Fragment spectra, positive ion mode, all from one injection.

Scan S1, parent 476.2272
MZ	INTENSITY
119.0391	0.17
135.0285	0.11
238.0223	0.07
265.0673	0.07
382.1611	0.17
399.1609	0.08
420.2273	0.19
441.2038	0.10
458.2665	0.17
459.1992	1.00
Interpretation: Best ion formula, uncertain: C25H34NO8+. (p = 0.52). RT 563 s.
Fragment ions: 135.0285 C4H7O5+; 382.1611 C19H26O8+•; 459.1992 C25H31O8+ (loss of NH3)

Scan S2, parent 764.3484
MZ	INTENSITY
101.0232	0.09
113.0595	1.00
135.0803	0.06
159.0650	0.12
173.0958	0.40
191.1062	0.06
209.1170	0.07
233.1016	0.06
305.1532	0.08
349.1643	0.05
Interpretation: Ion C38H54NO15+, likely [M+NH4]+ of C38H50O15; structure open. (p = 0.73). RT 566 s.
Fragment ions: 101.0232 C4H5O3+; 113.0595 C6H9O2+; 135.0803 C9H11O+; 159.0650 C7H11O4+; 173.0958 C12H13O+; 191.1062 C12H15O2+; 209.1170 C12H17O3+; 233.1016 C10H17O6+; 305.1532 C21H21O2+; 349.1643 C19H25O6+

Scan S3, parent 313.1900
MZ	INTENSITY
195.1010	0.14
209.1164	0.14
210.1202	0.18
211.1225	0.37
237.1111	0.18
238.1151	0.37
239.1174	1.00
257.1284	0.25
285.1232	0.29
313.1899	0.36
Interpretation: Losses from the precursor: C4H8 to 257.1284. RT 567 s.

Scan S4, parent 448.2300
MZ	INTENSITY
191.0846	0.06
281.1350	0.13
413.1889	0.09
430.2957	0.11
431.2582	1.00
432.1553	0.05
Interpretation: Composition C24H34NO7+; not identified further. A better scan would help confirm this. Some main peaks are unassigned, so the spectrum may be mixed. RT 558 s.

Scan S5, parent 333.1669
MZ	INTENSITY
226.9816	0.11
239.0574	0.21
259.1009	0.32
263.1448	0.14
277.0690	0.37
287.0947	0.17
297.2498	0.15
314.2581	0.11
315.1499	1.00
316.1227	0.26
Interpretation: Best ion formula, uncertain: C17H26NaO5+. A better scan would help confirm this. Some main peaks are unassigned, so the spectrum may be mixed. RT 565 s.

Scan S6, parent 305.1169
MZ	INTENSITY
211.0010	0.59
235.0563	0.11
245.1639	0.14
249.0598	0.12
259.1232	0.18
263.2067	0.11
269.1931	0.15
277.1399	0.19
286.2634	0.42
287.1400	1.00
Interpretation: Composition C20H17O3+; not identified further. A better scan would help confirm this. Some main peaks are unassigned, so the spectrum may be mixed. RT 559 s.

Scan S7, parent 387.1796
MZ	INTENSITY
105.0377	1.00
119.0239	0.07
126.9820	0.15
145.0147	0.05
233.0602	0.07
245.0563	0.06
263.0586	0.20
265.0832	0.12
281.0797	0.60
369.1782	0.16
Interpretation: Best ion formula, uncertain: C22H27O6+. A better scan would help confirm this. Some main peaks are unassigned, so the spectrum may be mixed. RT 566 s.

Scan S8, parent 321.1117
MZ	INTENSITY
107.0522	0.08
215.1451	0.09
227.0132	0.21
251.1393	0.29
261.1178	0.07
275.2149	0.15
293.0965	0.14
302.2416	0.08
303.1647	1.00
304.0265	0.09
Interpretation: Composition C20H17O4+; not identified further. A better scan would help confirm this. Some main peaks are unassigned, so the spectrum may be mixed. RT 560 s.

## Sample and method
Organism or sample type: Homo sapiens
Mass spectrometer: LTQ Orbitrap Velos
Preparation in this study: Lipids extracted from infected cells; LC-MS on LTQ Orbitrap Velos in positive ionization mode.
Time: 12 h post-infection
Material: cells
Strain: 2B4
Treatment: icSARS-CoV delta ORF6 mutant infection
Dose: MOI 5
Method: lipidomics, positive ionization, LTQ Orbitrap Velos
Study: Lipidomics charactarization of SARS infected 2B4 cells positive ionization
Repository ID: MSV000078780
